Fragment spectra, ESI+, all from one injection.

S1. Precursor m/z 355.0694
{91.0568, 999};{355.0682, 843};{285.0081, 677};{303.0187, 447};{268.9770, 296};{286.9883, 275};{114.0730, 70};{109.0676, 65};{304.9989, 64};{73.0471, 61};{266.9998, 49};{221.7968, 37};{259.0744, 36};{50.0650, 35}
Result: Likely siloxane background ion. This scan alone may not settle the call. Confidence 0.93. Retention 0.1 min.

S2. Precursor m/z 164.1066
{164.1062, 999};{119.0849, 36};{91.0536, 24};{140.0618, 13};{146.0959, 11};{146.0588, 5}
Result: C10H14NO+; most likely C10H13NO as [M+H]+. No structure assigned. Confidence 0.86. Retention 1.1 min.
Fragment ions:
  91.0536 = C7H7+ loss of C3H7NO
  119.0849 = C9H11+ loss of CH3NO
  146.0959 = C10H12N+ loss of H2O
  164.1062 = precursor
Chance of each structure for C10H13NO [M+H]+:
  Formetorex, CC(Cc1ccccc1)NC=O, p=27%
  none of these, p=73%

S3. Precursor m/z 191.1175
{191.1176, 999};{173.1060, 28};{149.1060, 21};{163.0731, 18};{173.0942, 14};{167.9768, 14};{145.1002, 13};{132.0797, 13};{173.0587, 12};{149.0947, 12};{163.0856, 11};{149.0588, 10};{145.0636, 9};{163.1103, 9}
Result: Mass differences fit H2O to 173.1060, C2H4 to 163.0856, C2H2O to 149.1060. By mass alone: 163.0856 C9H11N2O+. Retention 1.0 min.

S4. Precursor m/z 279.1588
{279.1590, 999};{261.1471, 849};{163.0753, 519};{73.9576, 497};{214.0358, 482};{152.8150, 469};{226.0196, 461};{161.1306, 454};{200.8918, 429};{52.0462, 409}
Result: Ion formula C16H23O4+; adduct and structure open. This scan alone may not settle the call. Retention 0.4 min.

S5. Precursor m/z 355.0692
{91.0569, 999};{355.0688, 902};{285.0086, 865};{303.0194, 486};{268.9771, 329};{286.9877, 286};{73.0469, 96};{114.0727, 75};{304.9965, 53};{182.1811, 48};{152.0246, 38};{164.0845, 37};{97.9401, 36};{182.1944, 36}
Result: Likely siloxane background ion. This scan alone may not settle the call. Confidence 0.93. Retention 0.5 min.

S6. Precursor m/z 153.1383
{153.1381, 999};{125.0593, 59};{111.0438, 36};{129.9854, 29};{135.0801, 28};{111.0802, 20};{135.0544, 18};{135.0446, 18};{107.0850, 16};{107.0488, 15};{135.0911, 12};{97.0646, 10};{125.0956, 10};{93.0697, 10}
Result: Best ion formula, uncertain: C9H17N2+. This spectrum alone may not be enough to confirm it. Retention 0.9 min.

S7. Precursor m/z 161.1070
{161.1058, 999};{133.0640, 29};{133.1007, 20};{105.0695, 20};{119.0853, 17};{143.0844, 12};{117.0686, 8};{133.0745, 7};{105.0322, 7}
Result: Ion formula C10H13N2+; adduct and structure open. Retention 0.9 min.

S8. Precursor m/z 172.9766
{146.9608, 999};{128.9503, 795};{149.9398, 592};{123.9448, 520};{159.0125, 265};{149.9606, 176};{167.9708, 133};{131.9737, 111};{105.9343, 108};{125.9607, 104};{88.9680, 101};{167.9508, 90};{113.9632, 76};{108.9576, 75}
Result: Likely inorganic or metal-containing ion. Confidence 0.80. Retention 0.8 min.

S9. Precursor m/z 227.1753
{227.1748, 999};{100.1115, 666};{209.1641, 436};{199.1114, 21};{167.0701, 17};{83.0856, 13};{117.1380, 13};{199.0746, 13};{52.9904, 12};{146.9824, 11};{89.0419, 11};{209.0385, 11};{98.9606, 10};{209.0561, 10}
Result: Tentatively 1,8-diazacyclotetradecane-2,7-dione, O=C1CCCCC(=O)NCCCCCCN1 (C12H22N2O2, [M+H]+). Confidence 0.63. Retention 0.2 min.
Fragment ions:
  100.1115 = C6H14N+ loss of C6H9NO2
  209.1641 = C12H21N2O+ loss of H2O
  227.1748 = precursor
Chance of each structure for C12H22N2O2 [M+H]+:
  1,8-diazacyclotetradecane-2,7-dione, O=C1CCCCC(=O)NCCCCCCN1, p=63%
  none of these, p=37%

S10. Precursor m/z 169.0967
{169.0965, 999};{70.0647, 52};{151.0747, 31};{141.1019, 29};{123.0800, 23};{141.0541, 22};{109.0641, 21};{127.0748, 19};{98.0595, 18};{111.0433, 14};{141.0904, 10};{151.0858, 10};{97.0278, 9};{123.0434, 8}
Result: C8H13N2O2+; most likely C8H12N2O2 as [M+H]+. No structure assigned. Confidence 0.85. Retention 1.1 min.
Fragment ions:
  70.0647 = C4H8N+ loss of C4H5NO2
  97.0278 = C5H5O2+ loss of C3H8N2
  98.0595 = C5H8NO+ loss of C3H5NO
  109.0641 = C7H9O+ loss of CH4N2O
  111.0433 = C6H7O2+ loss of C2H6N2
  123.0434 = C7H7O2+ loss of CH6N2
  127.0748 = C7H11O2+ loss of CH2N2
  141.1019 = C7H13N2O+ loss of CO
  151.0858 = C8H11N2O+ loss of H2O
  169.0965 = precursor
Chance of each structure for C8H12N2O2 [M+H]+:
  Cyclo(-Ala-Pro), CC1N=C(O)C2CCCN2C1=O, p=47%
  none of these, p=53%

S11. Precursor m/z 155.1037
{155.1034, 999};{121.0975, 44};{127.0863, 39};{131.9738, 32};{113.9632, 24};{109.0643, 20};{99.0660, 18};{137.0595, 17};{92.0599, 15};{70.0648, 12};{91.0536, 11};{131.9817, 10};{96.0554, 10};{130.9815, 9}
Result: By mass alone: 127.0863 C6H11N2O+, 109.0643 C7H9O+, 99.0660 C3H7N4+, 96.0554 C4H6N3+. Retention 1.0 min.

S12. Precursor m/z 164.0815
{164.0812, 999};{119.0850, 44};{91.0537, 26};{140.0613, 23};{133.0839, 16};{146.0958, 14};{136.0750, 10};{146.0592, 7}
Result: By mass alone: 136.0750 C8H10NO+, 119.0850 C9H11+, 91.0537 C7H7+. Commonly read as 136.0750 (tyrosine immonium), 91.0537 (benzyl or tropylium), though other structures fit. Retention 0.8 min.

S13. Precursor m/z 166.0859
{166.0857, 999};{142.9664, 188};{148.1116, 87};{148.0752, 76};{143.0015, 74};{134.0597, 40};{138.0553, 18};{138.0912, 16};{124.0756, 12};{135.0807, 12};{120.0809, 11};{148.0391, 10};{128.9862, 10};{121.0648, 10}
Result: C9H12NO2+; most likely C9H11NO2 as [M+H]+. No structure assigned. Retention 0.9 min.

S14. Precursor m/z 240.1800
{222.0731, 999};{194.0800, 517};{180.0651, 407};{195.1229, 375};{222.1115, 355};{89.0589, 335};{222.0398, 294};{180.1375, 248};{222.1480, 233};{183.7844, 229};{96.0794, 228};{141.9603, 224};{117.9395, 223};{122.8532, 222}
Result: Ion formula C10H26NO5+; adduct and structure open. This scan alone may not settle the call. Retention 1.0 min.

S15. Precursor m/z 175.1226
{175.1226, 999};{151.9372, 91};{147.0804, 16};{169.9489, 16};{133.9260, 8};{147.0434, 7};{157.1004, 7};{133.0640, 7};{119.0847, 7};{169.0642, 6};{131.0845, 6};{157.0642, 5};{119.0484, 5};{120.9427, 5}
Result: By mass alone: 119.0847 C9H11+. Retention 0.7 min.

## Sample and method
Source given for the study: environmental samples
Mass spectrometer: LTQ Orbitrap Elite
This injection: material: sea spray aerosol on filter
Project: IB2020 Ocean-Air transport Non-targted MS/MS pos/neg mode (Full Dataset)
